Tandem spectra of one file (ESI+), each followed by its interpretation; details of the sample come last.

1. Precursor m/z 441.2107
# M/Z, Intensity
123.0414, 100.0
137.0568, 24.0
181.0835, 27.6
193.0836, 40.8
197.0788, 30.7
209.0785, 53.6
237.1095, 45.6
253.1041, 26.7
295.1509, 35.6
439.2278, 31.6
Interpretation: C20H34NaO9+; most likely C20H34O9 as [M+Na]+. No structure assigned. This scan alone may not settle the call. tR 745 s.
Assigned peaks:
- 123.0414: C5H8NaO2+
- 137.0568: C6H10NaO2+
- 295.1509: C14H24NaO5+

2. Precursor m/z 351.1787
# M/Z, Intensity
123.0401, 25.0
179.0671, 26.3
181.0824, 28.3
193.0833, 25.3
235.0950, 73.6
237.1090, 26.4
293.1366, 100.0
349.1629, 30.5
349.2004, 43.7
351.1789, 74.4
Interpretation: C17H28NaO6+; most likely C17H28O6 as [M+Na]+. No structure assigned. tR 738 s.
Assigned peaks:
- 123.0401: C5H8NaO2+
- 179.0671: C8H12NaO3+
- 181.0824: C8H14NaO3+
- 235.0950: C11H16NaO4+
- 351.1789: C17H28NaO6+ (precursor)

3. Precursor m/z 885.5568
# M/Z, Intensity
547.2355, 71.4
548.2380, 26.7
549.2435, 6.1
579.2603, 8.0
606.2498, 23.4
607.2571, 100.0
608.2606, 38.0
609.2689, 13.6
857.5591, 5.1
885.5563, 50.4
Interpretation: C55H73N4O6+; most likely C55H72N4O6 as [M+H]+. No structure assigned. Likely class: Tetrapyrroles and derivatives. tR 752 s.
Assigned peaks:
- 547.2355: C33H31N4O4+
- 579.2603: C34H35N4O5+
- 607.2571: C35H35N4O6+
- 609.2689: C35H37N4O6+
- 857.5591: C54H73N4O5+ loss of CO
- 885.5563: C55H73N4O6+ (precursor)
Structure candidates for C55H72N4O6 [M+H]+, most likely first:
- C=CC1=C(C)C2=NC1=CC1=NC(=C(CC)C1=CO)C=c1[nH]c3c(c1C)C(=O)C(C(=O)OC)C=3C1=NC(=C2)C(C)C1CCC(=O)OCC=C(C)CCCC(C)CCCC(C)CCCC(C)C: 0.30
- C=CC1=C(C)C2=NC1=CC1=NC(=CC3=NC4=C(C5=NC(=C2)C(C)C5CCC(=O)OCC=C(C)CCCC(C)CCCC(C)CCCC(C)C)C(O)(C(=O)OC)C(=O)C4=C3C)C(CC)=C1C: 0.07
- C=CC1=C2C=C3N=C(C=c4[nH]c5c(c4C)C(=O)C(C(=O)OC)C=5C4=NC(=CC(=N2)C1=CO)C(C)C4CCC(=O)OCC=C(C)CCCC(C)CCCC(C)CCCC(C)C)C(CC)=C3C: 0.04
- none of these: 0.59

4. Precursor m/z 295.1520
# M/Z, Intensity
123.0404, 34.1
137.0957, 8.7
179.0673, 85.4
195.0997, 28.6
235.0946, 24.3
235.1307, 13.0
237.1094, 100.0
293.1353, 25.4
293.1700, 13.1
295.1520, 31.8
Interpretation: Ion formula probably C14H24NaO5+. tR 738 s.
Assigned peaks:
- 123.0404: C5H8NaO2+
- 137.0957: C9H13O+
- 179.0673: C8H12NaO3+
- 235.0946: C11H16NaO4+ loss of C3H8O
- 235.1307: C12H20NaO3+ loss of C2H4O2
- 295.1520: C14H24NaO5+ (precursor)
Structure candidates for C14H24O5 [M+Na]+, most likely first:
- 1,2-bis[(4S)-2,2-dimethyl-1,3-dioxolan-4-yl]but-3-en-2-ol, C=CC(O)(CC1COC(C)(C)O1)C1COC(C)(C)O1: 0.16
- none of these: 0.84

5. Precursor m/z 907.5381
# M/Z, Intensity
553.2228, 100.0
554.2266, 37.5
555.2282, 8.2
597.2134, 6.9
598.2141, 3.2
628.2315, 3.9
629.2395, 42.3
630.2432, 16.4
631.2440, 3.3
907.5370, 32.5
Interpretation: Ion formula probably C55H72N4NaO6+. tR 753 s.
Assigned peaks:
- 597.2134: C34H30N4NaO5+
- 907.5370: C55H72N4NaO6+ (precursor)
Structure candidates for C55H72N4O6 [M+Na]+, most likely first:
- Pheophytin-b, C=Cc1c(C)c2cc3nc(c4c5[nH]c(cc6nc(cc1[nH]2)C(C=O)=C6CC)c(C)c5C(=O)C4C(=O)OC)C(CCC(=O)OCC=C(C)CCCC(C)CCCC(C)CCCC(C)C)C3C: 0.13
- none of these: 0.87

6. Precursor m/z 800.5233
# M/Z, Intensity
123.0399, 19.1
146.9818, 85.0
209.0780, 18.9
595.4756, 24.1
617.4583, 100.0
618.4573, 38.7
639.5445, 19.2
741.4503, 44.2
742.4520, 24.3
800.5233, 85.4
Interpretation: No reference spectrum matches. Formula: undetermined. Precursor loses C3H9N to 741.4503. tR 728 s.

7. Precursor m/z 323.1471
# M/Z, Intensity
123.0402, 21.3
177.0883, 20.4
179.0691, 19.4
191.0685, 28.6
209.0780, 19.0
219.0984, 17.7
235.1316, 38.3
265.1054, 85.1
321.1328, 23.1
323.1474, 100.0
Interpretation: C15H24NaO6+; most likely C15H24O6 as [M+Na]+. No structure assigned. This scan alone may not settle the call. tR 737 s.
Assigned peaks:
- 123.0402: C5H8NaO2+
- 177.0883: C9H14NaO2+
- 179.0691: C10H11O3+
- 191.0685: C9H12NaO3+
- 219.0984: C11H16NaO3+
- 323.1474: C15H24NaO6+ (precursor)

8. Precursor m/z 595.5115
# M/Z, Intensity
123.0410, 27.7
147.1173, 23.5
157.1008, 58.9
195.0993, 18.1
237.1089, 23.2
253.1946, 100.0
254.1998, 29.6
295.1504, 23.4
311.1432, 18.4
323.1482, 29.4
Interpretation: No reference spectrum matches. Formula: undetermined. Small ions: 157.1008 C12H13+. tR 730 s.

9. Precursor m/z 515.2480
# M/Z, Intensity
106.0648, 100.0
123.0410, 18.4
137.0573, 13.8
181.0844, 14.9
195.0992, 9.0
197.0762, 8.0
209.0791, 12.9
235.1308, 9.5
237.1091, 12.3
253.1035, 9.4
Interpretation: Ion formula probably C21H35N6O9+. This spectrum alone may not be enough to confirm it. tR 756 s.
Assigned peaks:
- 106.0648: C7H8N+

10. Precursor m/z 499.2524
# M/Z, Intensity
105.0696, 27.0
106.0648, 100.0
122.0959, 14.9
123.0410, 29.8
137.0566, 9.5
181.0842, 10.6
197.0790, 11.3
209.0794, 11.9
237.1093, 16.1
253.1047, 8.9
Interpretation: Ion formula probably C23H40NaO10+. This ion alone may not settle the call. Some main peaks are unassigned, so the spectrum may be mixed. tR 732 s.

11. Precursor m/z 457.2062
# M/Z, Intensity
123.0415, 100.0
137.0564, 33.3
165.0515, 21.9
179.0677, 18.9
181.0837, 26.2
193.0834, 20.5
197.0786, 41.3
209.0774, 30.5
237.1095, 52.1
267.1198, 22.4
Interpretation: C20H34NaO10+; most likely C20H34O10 as [M+Na]+. No structure assigned. This scan alone may not settle the call. tR 748 s.
Assigned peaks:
- 123.0415: C5H8NaO2+
- 137.0564: C6H10NaO2+
- 165.0515: C7H10NaO3+
- 179.0677: C8H12NaO3+
- 209.0774: C9H14NaO4+

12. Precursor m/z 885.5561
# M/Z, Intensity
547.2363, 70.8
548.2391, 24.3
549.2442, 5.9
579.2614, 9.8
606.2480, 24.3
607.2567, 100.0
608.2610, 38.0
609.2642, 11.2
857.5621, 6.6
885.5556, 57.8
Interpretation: C55H73N4O6+; most likely C55H72N4O6 as [M+H]+. No structure assigned. Likely class: Tetrapyrroles and derivatives. tR 751 s.
Assigned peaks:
- 547.2363: C33H31N4O4+
- 579.2614: C34H35N4O5+
- 607.2567: C35H35N4O6+
- 857.5621: C54H73N4O5+ loss of CO
- 885.5556: C55H73N4O6+ (precursor)
Structure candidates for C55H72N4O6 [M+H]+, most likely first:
- C=CC1=C(C)C2=NC1=CC1=NC(=C(CC)C1=CO)C=c1[nH]c3c(c1C)C(=O)C(C(=O)OC)C=3C1=NC(=C2)C(C)C1CCC(=O)OCC=C(C)CCCC(C)CCCC(C)CCCC(C)C: 0.30
- C=CC1=C(C)C2=NC1=CC1=NC(=CC3=NC4=C(C5=NC(=C2)C(C)C5CCC(=O)OCC=C(C)CCCC(C)CCCC(C)CCCC(C)C)C(O)(C(=O)OC)C(=O)C4=C3C)C(CC)=C1C: 0.07
- C=CC1=C2C=C3N=C(C=c4[nH]c5c(c4C)C(=O)C(C(=O)OC)C=5C4=NC(=CC(=N2)C1=CO)C(C)C4CCC(=O)OCC=C(C)CCCC(C)CCCC(C)CCCC(C)C)C(CC)=C3C: 0.04
- none of these: 0.59

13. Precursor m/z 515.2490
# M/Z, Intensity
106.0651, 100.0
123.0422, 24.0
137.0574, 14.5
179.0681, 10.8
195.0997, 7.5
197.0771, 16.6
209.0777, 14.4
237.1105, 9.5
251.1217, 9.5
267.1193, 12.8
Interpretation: Ion formula probably C21H35N6O9+. This spectrum alone may not be enough to confirm it. tR 755 s.
Assigned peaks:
- 106.0651: C7H8N+

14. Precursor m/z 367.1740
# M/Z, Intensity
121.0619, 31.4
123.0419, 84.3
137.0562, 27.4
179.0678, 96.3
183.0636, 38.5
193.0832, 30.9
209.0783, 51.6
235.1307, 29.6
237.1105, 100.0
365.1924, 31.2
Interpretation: Ion formula probably C17H28NaO7+. This spectrum alone may not be enough to confirm it. tR 727 s.
Assigned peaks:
- 121.0619: C6H10NaO+
- 123.0419: C5H8NaO2+
- 137.0562: C6H10NaO2+
- 193.0832: C9H14NaO3+
- 235.1307: C12H20NaO3+

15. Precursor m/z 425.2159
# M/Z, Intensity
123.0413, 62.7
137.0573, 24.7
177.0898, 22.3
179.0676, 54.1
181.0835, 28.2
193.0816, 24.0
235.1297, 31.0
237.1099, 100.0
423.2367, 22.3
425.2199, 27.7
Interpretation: C20H34NaO8+; most likely C20H34O8 as [M+Na]+. No structure assigned. tR 740 s.
Assigned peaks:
- 123.0413: C5H8NaO2+
- 137.0573: C6H10NaO2+
- 177.0898: C11H13O2+
- 179.0676: C8H12NaO3+
- 193.0816: C9H14NaO3+

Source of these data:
Source given for the study: food metagenome
MS platform: maXis
Method: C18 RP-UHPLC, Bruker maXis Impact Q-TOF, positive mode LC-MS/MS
Material: food and beverage
Extract: ethanol
Dataset: Global Foodomics dataset 3500
